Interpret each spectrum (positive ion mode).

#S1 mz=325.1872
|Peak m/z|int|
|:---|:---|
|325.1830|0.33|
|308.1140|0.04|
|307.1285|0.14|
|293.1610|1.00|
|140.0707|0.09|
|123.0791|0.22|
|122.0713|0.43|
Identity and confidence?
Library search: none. Formula candidates: C15H25N4O4+, score 0.41. Precursor loses CH4O to 293.1610. Small ions: 140.0707 C7H10NO2+, 122.0713 C6H8N3+. Retention time: 159 s.

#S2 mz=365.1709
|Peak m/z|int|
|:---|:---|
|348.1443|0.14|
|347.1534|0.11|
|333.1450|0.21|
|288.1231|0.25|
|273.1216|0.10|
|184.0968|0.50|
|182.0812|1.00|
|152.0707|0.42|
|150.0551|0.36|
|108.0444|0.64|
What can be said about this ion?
Tentative composition C18H25N2O6+. This spectrum alone may not be enough to confirm it. Estimated probability 0.53. Retention time: 297 s.
Peak assignments: 348.1443 C18H22NO6+ loss of NH3; 333.1450 C17H21N2O5+ loss of CH4O; 288.1231 C16H18NO4+ loss of C2H7NO2; 273.1216 C12H19NO6+•; 184.0968 C9H14NO3+ loss of C9H11NO3; 182.0812 C9H12NO3+ loss of C9H13NO3; 152.0707 C8H10NO2+; 150.0551 C8H8NO2+; 108.0444 C6H6NO+

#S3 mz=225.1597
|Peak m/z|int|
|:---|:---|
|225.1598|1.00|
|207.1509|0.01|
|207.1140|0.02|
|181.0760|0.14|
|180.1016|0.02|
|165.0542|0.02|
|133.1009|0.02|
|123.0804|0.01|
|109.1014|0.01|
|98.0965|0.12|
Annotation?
The ion is C12H21N2O2+. This scan alone may not settle the call. Retention time: 185 s.

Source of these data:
Source given for the study: environmental samples
MS platform: Q Exactive
Study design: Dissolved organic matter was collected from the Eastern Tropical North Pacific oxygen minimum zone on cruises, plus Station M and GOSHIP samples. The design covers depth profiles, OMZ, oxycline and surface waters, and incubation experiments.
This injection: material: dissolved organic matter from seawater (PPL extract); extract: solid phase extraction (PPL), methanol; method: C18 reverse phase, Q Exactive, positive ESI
Title: Lab ETNP 2017 and 2018
MassIVE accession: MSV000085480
